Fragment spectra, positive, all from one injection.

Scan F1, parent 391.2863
strong (>30%): 149.026 [C8H5O3+] 167.036 [C8H7O4+]
medium (5-30%): 113.137 127.025 127.076 [C7H11O2+] 147.069 150.103 158.105 165.135 168.037 196.136 215.139 240.038 267.994 280.171 329.165 343.853 377.377
Interpretation: Likely formula C24H38O4 ([M+H]+, ion C24H39O4+). Class: Benzene and substituted derivatives. Confidence 0.90. RT 507 s.

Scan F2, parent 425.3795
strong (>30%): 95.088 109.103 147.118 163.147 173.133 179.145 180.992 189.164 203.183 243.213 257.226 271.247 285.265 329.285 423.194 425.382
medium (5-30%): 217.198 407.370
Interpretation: Composition C30H49O+; not identified further. RT 500 s.

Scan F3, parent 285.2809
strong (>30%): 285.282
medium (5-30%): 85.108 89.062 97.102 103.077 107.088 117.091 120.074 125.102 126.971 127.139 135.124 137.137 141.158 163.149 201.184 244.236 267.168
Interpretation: Best ion formula, uncertain: C18H37O2+. RT 494 s.

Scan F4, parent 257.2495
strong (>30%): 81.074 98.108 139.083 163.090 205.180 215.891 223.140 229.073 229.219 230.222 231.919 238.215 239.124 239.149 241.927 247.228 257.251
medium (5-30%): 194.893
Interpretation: Best ion formula, uncertain: C16H33O2+. Much of the strong signal is not assigned to this ion. RT 499 s.

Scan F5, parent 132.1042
strong (>30%): 86.098 [C5H12N+ (CH2O2 lost)] 132.104 [C6H14NO2+ precursor]
medium (5-30%): 92.005 100.017 109.904 114.955
Interpretation: Likely formula C6H13NO2 ([M+H]+, ion C6H14NO2+). A better scan would help confirm this. Confidence 0.90. RT 490 s.
Ranked candidates for C6H13NO2 [M+H]+: Leucine, CC(C)CC(N)C(=O)O 0.45 | Isoleucine, CCC(C)C(N)C(=O)O 0.09 | something else 0.46

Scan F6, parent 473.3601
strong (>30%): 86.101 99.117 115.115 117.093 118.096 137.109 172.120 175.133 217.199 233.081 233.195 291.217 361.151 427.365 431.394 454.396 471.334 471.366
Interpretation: Best ion formula, uncertain: C30H49O4+. A better scan would help confirm this. Much of the strong signal is not assigned to this ion. RT 484 s.

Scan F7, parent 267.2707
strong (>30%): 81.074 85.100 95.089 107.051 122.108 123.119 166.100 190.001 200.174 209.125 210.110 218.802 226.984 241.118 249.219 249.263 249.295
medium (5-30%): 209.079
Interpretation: Composition C18H35O+; not identified further. A better scan would help confirm this. Much of the strong signal is not assigned to this ion. RT 494 s.

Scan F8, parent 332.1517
strong (>30%): 149.062 [C9H9O2+]
medium (5-30%): 105.036 150.064 239.146 [C17H19O+ (CH3NO4 lost)] 291.180 315.127 [C18H19O5+ (NH3 lost)]
weak (<5%): 117.059 135.114 189.093 [C12H13O2+] 205.117 330.216
Interpretation: Best ion formula, uncertain: C18H22NO5+. A better scan would help confirm this. Confidence 0.80. RT 483 s.

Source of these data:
Source: Homo sapiens
MS platform: maXis
Preparation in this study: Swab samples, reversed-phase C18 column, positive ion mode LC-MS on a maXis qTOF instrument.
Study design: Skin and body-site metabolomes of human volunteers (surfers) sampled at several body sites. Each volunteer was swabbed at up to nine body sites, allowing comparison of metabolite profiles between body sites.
Method: C18 column, positive mode, maXis
Material: skin swab, chest
Title: Surferbiome Morocco
